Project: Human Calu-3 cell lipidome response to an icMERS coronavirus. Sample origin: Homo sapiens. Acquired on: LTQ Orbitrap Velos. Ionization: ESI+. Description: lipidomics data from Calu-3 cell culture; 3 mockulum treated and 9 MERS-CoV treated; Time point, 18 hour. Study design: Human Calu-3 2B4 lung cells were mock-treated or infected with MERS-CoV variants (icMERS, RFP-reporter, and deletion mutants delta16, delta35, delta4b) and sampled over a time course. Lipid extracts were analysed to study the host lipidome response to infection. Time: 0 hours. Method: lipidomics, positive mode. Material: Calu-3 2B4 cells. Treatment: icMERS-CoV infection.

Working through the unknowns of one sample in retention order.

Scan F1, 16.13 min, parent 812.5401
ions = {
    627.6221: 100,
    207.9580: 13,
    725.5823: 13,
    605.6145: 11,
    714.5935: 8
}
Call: Ion formula probably C44H79NO10P+. A better scan would help confirm this. Much of the strong signal is not assigned to this ion.

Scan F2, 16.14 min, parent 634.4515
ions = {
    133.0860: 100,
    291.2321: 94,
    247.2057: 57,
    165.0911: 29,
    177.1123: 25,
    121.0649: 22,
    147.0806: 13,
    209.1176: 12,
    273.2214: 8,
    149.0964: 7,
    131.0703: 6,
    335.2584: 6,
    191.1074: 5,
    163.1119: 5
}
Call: [M+NH4]+ of C33H60O10; best candidate, uncertain: Nonoxynol-9, CCCCCCCCCc1ccc(OCCOCCOCCOCCOCCOCCOCCOCCOCCO)cc1. Class: Phenol ethers. Estimated probability 0.52.
Peaks: 121.0649: C8H9O+; 131.0703: C6H11O3+; 133.0860: C6H13O3+; 147.0806: C10H11O+; 149.0964: C10H13O+; 163.1119: C11H15O+; 165.0911: C10H13O2+; 177.1123: C8H17O4+; 191.1074: C12H15O2+; 209.1176: C12H17O3+; 247.2057: C17H27O+; 273.2214: C19H29O+; 291.2321: C19H31O2+; 335.2584: C21H35O3+
Candidates for C33H60O10 [M+NH4]+, with the chance of each: Nonoxynol-9, CCCCCCCCCc1ccc(OCCOCCOCCOCCOCCOCCOCCOCCOCCO)cc1 (0.52); CCC(C)CCC(CC)c1ccc(OCCOCCOCCOCCOCCOCCOCCOCCOCCO)cc1 (0.07); CCC(C)CC(C)(CC)c1ccc(OCCOCCOCCOCCOCCOCCOCCOCCOCCO)cc1 (0.06); CCCCCCC(C)(C)c1ccc(OCCOCCOCCOCCOCCOCCOCCOCCOCCO)cc1 (0.05); none of these (0.30)

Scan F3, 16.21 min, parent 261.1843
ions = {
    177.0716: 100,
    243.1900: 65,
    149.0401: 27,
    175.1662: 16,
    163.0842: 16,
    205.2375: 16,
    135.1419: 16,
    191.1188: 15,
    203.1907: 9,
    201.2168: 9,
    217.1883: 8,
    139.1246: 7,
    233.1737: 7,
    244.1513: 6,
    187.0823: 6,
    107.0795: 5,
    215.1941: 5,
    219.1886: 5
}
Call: Ion formula probably C17H25O2+. A better scan would help confirm this. Much of the strong signal is not assigned to this ion.

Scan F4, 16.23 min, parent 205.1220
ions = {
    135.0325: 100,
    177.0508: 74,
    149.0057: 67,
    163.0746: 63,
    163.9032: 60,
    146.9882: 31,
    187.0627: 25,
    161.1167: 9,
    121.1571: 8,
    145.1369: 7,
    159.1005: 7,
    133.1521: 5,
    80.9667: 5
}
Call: Composition C13H17O2+; not identified further. A better scan would help confirm this. Much of the strong signal is not assigned to this ion.

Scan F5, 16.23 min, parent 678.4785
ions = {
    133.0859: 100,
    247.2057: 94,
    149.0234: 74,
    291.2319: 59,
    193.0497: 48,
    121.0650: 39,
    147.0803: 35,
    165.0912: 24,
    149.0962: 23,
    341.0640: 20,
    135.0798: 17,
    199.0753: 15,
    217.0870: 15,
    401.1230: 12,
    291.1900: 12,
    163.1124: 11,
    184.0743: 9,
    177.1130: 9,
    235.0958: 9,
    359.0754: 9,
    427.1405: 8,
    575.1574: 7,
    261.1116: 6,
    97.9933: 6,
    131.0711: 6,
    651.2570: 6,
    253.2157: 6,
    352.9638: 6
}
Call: Tentatively CCCCCCCCCc1ccc(OCCOCCOCCOCCOCCOCCOCCOCCOCCOCCO)cc1 or a related isomer (C35H64O11, [M+NH4]+). Class: Phenol ethers. Estimated probability 0.52.
Peaks: 121.0650: C8H9O+; 131.0711: C6H11O3+; 133.0859: C6H13O3+; 135.0798: C9H11O+; 147.0803: C10H11O+; 149.0234: C8H5O3+; 149.0962: C10H13O+; 163.1124: C11H15O+; 165.0912: C10H13O2+; 177.1130: C8H17O4+; 193.0497: C10H9O4+; 199.0753: C13H11O2+; 217.0870: C13H13O3+; 235.0958: C13H15O4+; 247.2057: C17H27O+; 253.2157: C16H29O2+; 261.1116: C15H17O4+; 291.2319: C19H31O2+
Candidates for C35H64O11 [M+NH4]+, with the chance of each: CCCCCCCCCc1ccc(OCCOCCOCCOCCOCCOCCOCCOCCOCCOCCO)cc1 (0.41); CCCCCCCCCc1ccccc1OCCOCCOCCOCCOCCOCCOCCOCCOCCOCCO (0.11); none of these (0.48)

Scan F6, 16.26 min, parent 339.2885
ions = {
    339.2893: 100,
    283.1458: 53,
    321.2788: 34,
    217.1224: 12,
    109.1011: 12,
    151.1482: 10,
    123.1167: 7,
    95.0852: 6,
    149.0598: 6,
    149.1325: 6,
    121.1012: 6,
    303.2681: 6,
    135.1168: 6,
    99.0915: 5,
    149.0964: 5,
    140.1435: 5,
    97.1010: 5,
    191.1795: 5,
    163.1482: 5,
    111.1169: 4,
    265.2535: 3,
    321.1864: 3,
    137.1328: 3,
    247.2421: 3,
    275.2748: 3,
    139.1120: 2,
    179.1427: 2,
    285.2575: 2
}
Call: Composition C21H39O3+; not identified further. Estimated probability 0.99.
Peaks: 95.0852: C7H11+; 97.1010: C7H13+; 109.1011: C8H13+; 111.1169: C8H15+; 121.1012: C9H13+; 123.1167: C9H15+; 135.1168: C10H15+; 137.1328: C10H17+; 139.1120: C9H15O+; 149.0964: C10H13O+; 149.1325: C11H17+; 151.1482: C11H19+; 163.1482: C12H19+; 179.1427: C12H19O+; 191.1795: C14H23+; 247.2421: C18H31+; 265.2535: C18H33O+; 275.2748: C20H35+; 285.2575: C21H33+; 303.2681: C21H35O+; 321.2788: C21H37O2+; 339.2893: C21H39O3+ precursor

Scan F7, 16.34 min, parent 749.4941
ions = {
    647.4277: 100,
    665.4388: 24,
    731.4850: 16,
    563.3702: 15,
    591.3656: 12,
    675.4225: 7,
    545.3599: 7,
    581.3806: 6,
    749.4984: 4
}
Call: Formula candidates: C41H69N2O10+ 0.20. Mass differences fit H2O to 731.4850.

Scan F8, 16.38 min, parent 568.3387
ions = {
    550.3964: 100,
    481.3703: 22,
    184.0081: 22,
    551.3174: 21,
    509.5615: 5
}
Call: Composition C30H51NO7P+; not identified further. A better scan would help confirm this. Much of the strong signal is not assigned to this ion.

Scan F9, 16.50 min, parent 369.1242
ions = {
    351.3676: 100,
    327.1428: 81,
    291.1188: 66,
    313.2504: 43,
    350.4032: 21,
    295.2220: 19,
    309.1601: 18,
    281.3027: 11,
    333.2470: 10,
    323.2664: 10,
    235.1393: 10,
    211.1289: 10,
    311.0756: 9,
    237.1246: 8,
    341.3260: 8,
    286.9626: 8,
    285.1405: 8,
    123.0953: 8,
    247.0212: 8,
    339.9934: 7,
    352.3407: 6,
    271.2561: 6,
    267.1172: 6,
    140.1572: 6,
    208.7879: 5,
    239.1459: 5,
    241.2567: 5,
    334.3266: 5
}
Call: Ion formula probably C21H22O4P+. A better scan would help confirm this.

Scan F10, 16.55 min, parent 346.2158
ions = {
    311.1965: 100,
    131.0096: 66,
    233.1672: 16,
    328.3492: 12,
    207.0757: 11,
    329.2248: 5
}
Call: Ion formula probably C24H28NO+. A better scan would help confirm this. Much of the strong signal is not assigned to this ion.

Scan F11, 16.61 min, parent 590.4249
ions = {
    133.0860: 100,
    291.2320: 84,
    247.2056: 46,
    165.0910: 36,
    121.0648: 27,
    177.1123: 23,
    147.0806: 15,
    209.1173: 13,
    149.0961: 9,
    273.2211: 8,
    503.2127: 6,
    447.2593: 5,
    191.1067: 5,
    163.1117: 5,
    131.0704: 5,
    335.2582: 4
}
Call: Tentatively CCCCCCCCCc1ccc(OCCOCCOCCOCCOCCOCCOCCOCCO)cc1 or a related isomer (C31H56O9, [M+NH4]+). Estimated probability 0.52.
Peaks: 121.0648: C8H9O+; 131.0704: C6H11O3+; 147.0806: C10H11O+; 149.0961: C10H13O+; 163.1117: C11H15O+; 165.0910: C10H13O2+; 191.1067: C12H15O2+; 209.1173: C12H17O3+; 247.2056: C17H27O+; 273.2211: C19H29O+; 291.2320: C19H31O2+; 447.2593: C22H39O9+
Candidates for C31H56O9 [M+NH4]+, with the chance of each: CCCCCCCCCc1ccc(OCCOCCOCCOCCOCCOCCOCCOCCO)cc1 (0.32); CCCCCCC(C)(C)c1ccc(OCCOCCOCCOCCOCCOCCOCCOCCO)cc1 (0.06); CCC(C)CCC(CC)c1ccc(OCCOCCOCCOCCOCCOCCOCCOCCO)cc1 (0.04); CCCCC(CCCC)c1ccc(OCCOCCOCCOCCOCCOCCOCCOCCO)cc1 (0.04); CCCCCC(C)(CC)c1ccc(OCCOCCOCCOCCOCCOCCOCCOCCO)cc1 (0.03); none of these (0.51)

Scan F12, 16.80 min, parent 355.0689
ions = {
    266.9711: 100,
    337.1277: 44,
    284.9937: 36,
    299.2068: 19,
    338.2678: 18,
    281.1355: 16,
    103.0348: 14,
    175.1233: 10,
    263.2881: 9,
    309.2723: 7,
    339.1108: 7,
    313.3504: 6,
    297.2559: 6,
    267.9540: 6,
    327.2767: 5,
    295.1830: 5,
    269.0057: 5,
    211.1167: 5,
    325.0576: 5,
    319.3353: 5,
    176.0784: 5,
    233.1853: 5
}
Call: Reads as siloxane background ion. A better scan would help confirm this. Estimated probability 0.93.

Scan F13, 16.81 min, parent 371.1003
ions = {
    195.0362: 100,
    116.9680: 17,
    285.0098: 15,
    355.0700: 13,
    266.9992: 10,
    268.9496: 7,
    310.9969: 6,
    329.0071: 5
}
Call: Reads as siloxane background ion. A better scan would help confirm this. Estimated probability 0.93.

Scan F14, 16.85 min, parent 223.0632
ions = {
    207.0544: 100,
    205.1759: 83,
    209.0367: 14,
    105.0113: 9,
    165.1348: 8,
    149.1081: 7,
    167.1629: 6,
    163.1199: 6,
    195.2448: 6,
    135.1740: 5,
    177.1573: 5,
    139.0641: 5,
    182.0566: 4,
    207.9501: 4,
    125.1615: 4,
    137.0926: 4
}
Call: Reads as siloxane background ion. A better scan would help confirm this. Estimated probability 0.93.

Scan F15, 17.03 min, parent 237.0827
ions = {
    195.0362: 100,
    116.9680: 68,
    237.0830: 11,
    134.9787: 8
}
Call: Probably not a sample metabolite as such: calcium adduct ion, CaC8H21O3S+. Estimated probability 0.93.

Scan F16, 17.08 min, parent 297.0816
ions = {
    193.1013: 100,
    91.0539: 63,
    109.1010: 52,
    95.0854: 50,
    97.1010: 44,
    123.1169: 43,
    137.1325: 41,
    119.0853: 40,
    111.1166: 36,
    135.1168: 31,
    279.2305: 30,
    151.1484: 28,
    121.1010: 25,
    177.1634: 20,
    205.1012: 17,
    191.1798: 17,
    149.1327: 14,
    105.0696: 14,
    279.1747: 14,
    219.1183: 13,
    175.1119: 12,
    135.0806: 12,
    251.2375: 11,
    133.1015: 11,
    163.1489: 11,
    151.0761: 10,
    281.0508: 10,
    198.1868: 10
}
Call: Fragments with one fitting formula: 151.0761 C9H11O2+, 95.0854 C7H11+, 91.0539 C7H7+.

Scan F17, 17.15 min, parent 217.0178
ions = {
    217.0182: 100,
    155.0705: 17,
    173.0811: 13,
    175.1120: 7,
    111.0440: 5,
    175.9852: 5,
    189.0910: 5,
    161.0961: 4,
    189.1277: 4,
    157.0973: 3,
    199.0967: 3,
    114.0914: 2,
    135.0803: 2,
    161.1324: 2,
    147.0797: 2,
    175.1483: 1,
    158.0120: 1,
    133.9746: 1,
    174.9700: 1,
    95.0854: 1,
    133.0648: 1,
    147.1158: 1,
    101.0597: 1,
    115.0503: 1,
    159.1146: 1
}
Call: Fragments with one fitting formula: 111.0440 C6H7O2+.

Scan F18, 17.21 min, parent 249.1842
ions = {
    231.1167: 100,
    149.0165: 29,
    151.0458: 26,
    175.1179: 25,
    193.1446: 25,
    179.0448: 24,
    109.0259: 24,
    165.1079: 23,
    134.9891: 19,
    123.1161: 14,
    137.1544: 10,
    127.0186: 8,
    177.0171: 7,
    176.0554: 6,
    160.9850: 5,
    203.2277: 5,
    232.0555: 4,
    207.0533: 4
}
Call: Composition C16H25O2+; not identified further. A better scan would help confirm this. Much of the strong signal is not assigned to this ion.

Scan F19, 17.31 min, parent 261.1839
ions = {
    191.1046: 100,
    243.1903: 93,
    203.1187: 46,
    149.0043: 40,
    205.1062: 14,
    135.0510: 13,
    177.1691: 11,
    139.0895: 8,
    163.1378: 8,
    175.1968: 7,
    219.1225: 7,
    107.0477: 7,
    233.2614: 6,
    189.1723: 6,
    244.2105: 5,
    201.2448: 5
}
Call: Composition C17H25O2+; not identified further. A better scan would help confirm this. Much of the strong signal is not assigned to this ion.
